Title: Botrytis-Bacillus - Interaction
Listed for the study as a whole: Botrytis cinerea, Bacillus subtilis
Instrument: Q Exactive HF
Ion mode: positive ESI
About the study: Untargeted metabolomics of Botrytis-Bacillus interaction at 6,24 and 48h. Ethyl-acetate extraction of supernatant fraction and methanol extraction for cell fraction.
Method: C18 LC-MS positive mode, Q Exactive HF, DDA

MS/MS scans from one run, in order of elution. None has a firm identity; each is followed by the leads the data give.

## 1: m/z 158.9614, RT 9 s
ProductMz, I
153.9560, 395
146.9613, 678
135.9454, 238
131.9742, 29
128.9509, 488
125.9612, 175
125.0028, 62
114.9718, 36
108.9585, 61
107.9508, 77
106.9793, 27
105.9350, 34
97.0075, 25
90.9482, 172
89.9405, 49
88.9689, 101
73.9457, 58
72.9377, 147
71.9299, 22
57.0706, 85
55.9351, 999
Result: Likely inorganic or metal-containing ion.

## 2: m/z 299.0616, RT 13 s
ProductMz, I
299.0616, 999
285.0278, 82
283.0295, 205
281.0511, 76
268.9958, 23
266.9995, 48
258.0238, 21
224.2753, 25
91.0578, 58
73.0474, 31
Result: Likely metal adduct ion.

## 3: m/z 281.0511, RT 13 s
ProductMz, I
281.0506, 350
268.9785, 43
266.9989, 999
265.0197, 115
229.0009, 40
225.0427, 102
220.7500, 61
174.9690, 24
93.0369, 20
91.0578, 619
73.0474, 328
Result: Likely siloxane background ion.

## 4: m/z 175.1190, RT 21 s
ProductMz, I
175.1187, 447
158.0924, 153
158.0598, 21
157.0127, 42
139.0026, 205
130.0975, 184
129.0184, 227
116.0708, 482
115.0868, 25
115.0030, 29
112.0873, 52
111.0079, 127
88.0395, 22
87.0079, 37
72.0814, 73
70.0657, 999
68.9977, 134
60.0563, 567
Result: Tentatively Arginine, NC(N)=NCCCC(N)C(=O)O (C6H14N4O2, [M+H]+). Class: Carboxylic acids and derivatives.
Fragment ions: 68.9977 C3HO2+; 70.0657 C4H8N+; 72.0814 C4H10N+; 112.0873 C5H10N3+; 116.0708 C5H10NO2+; 130.0975 C5H12N3O+; 158.0924 C6H12N3O2+; 175.1187 C6H15N4O2+ (precursor)
Candidates for C6H14N4O2 [M+H]+, with the chance of each: Arginine, NC(N)=NCCCC(N)C(=O)O: 67%; other: 33%

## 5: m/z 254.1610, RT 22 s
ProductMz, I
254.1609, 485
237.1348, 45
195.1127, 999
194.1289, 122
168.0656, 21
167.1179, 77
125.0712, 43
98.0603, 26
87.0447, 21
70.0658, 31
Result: Tentatively Verpacamide A, NC(N)=NCCCC1NC(=O)C2CCCN2C1=O or a related isomer (C11H19N5O2, [M+H]+). Class: Carboxylic acids and derivatives.
Fragment ions: 125.0712 C6H9N2O+; 167.1179 C9H15N2O+; 194.1289 C10H16N3O+; 195.1127 C10H15N2O2+; 237.1348 C11H17N4O2+; 254.1609 C11H20N5O2+ (precursor)
Candidates for C11H19N5O2 [M+H]+, with the chance of each: Verpacamide A, NC(N)=NCCCC1NC(=O)C2CCCN2C1=O: 60%; other: 40%

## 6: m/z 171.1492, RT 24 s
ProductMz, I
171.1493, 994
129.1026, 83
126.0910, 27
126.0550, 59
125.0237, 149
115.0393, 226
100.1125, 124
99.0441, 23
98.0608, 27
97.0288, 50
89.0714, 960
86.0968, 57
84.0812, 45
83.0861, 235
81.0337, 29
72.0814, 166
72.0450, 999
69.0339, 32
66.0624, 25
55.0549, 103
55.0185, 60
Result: Tentatively 3-Cyclohexyl-1,1-dimethylurea, CN(C)C(=O)NC1CCCCC1 or a related isomer (C9H18N2O, [M+H]+).
Fragment ions: 55.0185 C3H3O+; 55.0549 C4H7+; 72.0450 C3H6NO+; 72.0814 C4H10N+; 83.0861 C6H11+; 84.0812 C5H10N+; 86.0968 C5H12N+; 89.0714 C3H9N2O+; 100.1125 C6H14N+; 129.1026 C6H13N2O+; 171.1493 C9H19N2O+ (precursor)
Candidates for C9H18N2O [M+H]+, with the chance of each: 3-Cyclohexyl-1,1-dimethylurea, CN(C)C(=O)NC1CCCCC1: 32%; other: 68%

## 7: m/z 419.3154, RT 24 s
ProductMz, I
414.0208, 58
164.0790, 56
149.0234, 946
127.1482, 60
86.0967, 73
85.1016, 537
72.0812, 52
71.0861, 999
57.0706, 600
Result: Likely formula C26H42O4 ([M+H]+, ion C26H43O4+). Class: Benzene and substituted derivatives.
Fragment ions: 57.0706 C4H9+; 71.0861 C5H11+; 85.1016 C6H13+; 127.1482 C9H19+; 149.0234 C8H5O3+
Candidates for C26H42O4 [M+H]+, with the chance of each: Diisononyl phthalate, CC(C)CCCCCCOC(=O)c1ccccc1C(=O)OCCCCCCC(C)C: 30%; Bis(3,5,5-trimethylhexyl) phthalate, CC(CCOC(=O)c1ccccc1C(=O)OCCC(C)CC(C)(C)C)CC(C)(C)C: 5%; bis(2,4-dimethylheptyl) benzene-1,2-dicarboxylate, CCCC(C)CC(C)COC(=O)c1ccccc1C(=O)OCC(C)CC(C)CCC: 3%; other: 62%

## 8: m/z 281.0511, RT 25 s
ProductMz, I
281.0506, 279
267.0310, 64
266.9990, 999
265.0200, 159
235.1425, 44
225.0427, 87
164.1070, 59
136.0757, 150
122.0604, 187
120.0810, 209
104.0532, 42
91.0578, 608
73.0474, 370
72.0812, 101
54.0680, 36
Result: Likely siloxane background ion.

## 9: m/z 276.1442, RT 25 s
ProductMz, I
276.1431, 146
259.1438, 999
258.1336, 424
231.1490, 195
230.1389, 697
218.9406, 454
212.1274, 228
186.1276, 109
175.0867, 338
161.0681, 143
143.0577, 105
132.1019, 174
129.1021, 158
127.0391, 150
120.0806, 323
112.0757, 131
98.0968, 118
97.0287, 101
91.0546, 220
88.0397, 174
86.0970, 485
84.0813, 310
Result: Likely formula C12H21NO6 ([M+H]+, ion C12H22NO6+). Class: Carboxylic acids and derivatives.
Fragment ions: 84.0813 C5H10N+; 86.0970 C5H12N+; 88.0397 C3H6NO2+; 91.0546 C7H7+; 97.0287 C5H5O2+; 98.0968 C6H12N+; 112.0757 C6H10NO+; 120.0806 C8H10N+; 127.0391 C6H7O3+; 132.1019 C6H14NO2+; 230.1389 C11H20NO4+; 258.1336 C12H20NO5+; 276.1431 C12H22NO6+ (precursor)

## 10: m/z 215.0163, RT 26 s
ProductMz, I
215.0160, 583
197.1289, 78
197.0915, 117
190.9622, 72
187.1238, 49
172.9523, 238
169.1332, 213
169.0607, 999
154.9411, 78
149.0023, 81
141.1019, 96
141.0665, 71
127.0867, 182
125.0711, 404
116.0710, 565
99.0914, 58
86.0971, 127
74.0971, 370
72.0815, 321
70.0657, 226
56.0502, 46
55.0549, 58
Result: Likely inorganic or metal-containing ion. This scan alone may not settle the call.

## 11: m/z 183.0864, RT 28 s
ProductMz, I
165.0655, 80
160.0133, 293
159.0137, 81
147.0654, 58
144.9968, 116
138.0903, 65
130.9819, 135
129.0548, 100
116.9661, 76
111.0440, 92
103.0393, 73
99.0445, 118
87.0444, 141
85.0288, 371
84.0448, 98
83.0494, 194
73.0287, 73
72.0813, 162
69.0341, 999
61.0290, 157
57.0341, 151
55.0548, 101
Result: Tentatively Mannitol, OCC(O)C(O)C(O)C(O)CO or a related isomer (C6H14O6, [M+H]+).
Fragment ions: 55.0548 C4H7+; 57.0341 C3H5O+; 61.0290 C2H5O2+; 69.0341 C4H5O+; 73.0287 C3H5O2+; 83.0494 C5H7O+; 85.0288 C4H5O2+; 87.0444 C4H7O2+; 99.0445 C5H7O2+; 103.0393 C4H7O3+; 111.0440 C6H7O2+; 129.0548 C6H9O3+; 147.0654 C6H11O4+
Candidates for C6H14O6 [M+H]+, with the chance of each: Mannitol, OCC(O)C(O)C(O)C(O)CO: 68%; 3-[(1S)-1,2-dihydroxyethoxy]butane-1,2,4-triol, OCC(O)OC(CO)C(O)CO: 4%; hexane-1,1,2,3,4,6-hexol, OCCC(O)C(O)C(O)C(O)O: 4%; hexane-1,1,2,4,5,6-hexol, OCC(O)C(O)CC(O)C(O)O: 3%; other: 21%

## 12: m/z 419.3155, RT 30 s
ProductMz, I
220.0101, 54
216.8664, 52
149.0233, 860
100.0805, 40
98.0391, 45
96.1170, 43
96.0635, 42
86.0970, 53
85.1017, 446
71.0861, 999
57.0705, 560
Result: Likely formula C26H42O4 ([M+H]+, ion C26H43O4+). Class: Benzene and substituted derivatives.
Fragment ions: 57.0705 C4H9+; 71.0861 C5H11+; 85.1017 C6H13+; 149.0233 C8H5O3+
Candidates for C26H42O4 [M+H]+, with the chance of each: Diisononyl phthalate, CC(C)CCCCCCOC(=O)c1ccccc1C(=O)OCCCCCCC(C)C: 30%; Bis(3,5,5-trimethylhexyl) phthalate, CC(CCOC(=O)c1ccccc1C(=O)OCCC(C)CC(C)(C)C)CC(C)(C)C: 5%; bis(2,4-dimethylheptyl) benzene-1,2-dicarboxylate, CCCC(C)CC(C)COC(=O)c1ccccc1C(=O)OCC(C)CC(C)CCC: 3%; other: 62%

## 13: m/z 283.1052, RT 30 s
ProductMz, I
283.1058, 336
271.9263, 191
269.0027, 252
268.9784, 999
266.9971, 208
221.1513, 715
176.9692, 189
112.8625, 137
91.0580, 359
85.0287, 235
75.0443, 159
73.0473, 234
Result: The ion is C14H16N2NaO3+. Another ion of the same compound would help confirm this. Some main peaks are unassigned, so the spectrum may be mixed.

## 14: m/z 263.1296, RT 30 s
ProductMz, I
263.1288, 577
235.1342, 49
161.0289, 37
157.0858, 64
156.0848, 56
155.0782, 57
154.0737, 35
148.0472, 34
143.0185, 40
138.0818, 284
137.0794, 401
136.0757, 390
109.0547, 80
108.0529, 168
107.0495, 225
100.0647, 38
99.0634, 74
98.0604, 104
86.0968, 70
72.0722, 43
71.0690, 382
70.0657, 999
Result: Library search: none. Formula: undetermined. Low-mass fragments fit 157.0858 C8H13O3+, 107.0495 C7H7O+, 70.0657 C4H8N+. Possible markers: 70.0657 (proline immonium).

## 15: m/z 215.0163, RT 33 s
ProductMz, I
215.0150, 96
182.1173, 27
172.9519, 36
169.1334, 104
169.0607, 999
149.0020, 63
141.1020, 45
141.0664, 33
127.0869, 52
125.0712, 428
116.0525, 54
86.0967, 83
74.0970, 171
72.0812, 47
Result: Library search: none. Formula: undetermined.

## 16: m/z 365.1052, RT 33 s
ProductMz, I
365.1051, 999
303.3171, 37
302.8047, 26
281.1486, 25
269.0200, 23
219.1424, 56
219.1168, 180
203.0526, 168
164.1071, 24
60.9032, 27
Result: Tentative composition C12H22NaO11+.

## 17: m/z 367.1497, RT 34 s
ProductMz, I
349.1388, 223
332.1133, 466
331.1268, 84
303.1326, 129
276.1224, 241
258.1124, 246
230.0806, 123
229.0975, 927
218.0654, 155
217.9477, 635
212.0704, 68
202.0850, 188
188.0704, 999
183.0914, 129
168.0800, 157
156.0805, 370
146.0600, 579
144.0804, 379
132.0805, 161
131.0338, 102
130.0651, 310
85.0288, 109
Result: Tentatively 1-beta-D-Glucopyranosyl-L-tryptophan, NC(Cc1cn(C2OC(CO)C(O)C(O)C2O)c2ccccc12)C(=O)O (C17H22N2O7, [M+H]+). Class: Nucleoside and nucleotide analogues.
Fragment ions: 85.0288 C4H5O2+; 130.0651 C9H8N+; 131.0338 C5H7O4+; 132.0805 C9H10N+; 144.0804 C10H10N+; 146.0600 C9H8NO+; 156.0805 C11H10N+; 183.0914 C12H11N2+; 188.0704 C11H10NO2+; 218.0654 C8H12NO6+; 229.0975 C13H13N2O2+; 258.1124 C15H16NO3+; 303.1326 C13H21NO7+•; 332.1133 C17H18NO6+
Candidates for C17H22N2O7 [M+H]+, with the chance of each: 1-beta-D-Glucopyranosyl-L-tryptophan, NC(Cc1cn(C2OC(CO)C(O)C(O)C2O)c2ccccc12)C(=O)O: 68%; Tryptophan 2-C-mannoside, NC(Cc1c(C2OC(CO)C(O)C(O)C2O)[nH]c2ccccc12)C(=O)O: 9%; other: 23%

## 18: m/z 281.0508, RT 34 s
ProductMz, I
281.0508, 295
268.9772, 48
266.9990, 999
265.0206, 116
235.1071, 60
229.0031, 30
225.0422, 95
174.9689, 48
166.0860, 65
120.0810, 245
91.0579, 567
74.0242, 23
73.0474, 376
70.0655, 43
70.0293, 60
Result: Likely siloxane background ion.

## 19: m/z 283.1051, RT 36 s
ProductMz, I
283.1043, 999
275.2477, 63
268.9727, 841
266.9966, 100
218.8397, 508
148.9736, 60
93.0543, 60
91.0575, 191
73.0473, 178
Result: The ion is C14H16N2NaO3+. Another ion of the same compound would help confirm this. Some main peaks are unassigned, so the spectrum may be mixed.

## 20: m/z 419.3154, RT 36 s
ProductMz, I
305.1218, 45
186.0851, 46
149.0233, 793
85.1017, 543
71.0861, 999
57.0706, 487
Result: Likely formula C26H42O4 ([M+H]+, ion C26H43O4+). Class: Benzene and substituted derivatives.
Fragment ions: 57.0706 C4H9+; 71.0861 C5H11+; 85.1017 C6H13+; 149.0233 C8H5O3+
Candidates for C26H42O4 [M+H]+, with the chance of each: Diisononyl phthalate, CC(C)CCCCCCOC(=O)c1ccccc1C(=O)OCCCCCCC(C)C: 30%; Bis(3,5,5-trimethylhexyl) phthalate, CC(CCOC(=O)c1ccccc1C(=O)OCCC(C)CC(C)(C)C)CC(C)(C)C: 5%; bis(2,4-dimethylheptyl) benzene-1,2-dicarboxylate, CCCC(C)CC(C)COC(=O)c1ccccc1C(=O)OCC(C)CC(C)CCC: 3%; other: 62%

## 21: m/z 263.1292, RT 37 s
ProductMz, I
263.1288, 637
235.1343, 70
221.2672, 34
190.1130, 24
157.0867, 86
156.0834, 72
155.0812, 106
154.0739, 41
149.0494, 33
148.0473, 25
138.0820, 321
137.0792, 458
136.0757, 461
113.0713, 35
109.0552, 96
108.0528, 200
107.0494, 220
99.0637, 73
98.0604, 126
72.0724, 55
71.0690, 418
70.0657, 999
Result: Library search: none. Formula: undetermined. Low-mass fragments fit 107.0494 C7H7O+, 98.0604 C5H8NO+, 70.0657 C4H8N+. Possible markers: 70.0657 (proline immonium).

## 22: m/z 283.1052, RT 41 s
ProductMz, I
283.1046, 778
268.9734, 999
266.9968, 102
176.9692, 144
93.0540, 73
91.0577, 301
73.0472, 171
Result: The ion is C14H16N2NaO3+. Another ion of the same compound would help confirm this. Some main peaks are unassigned, so the spectrum may be mixed.
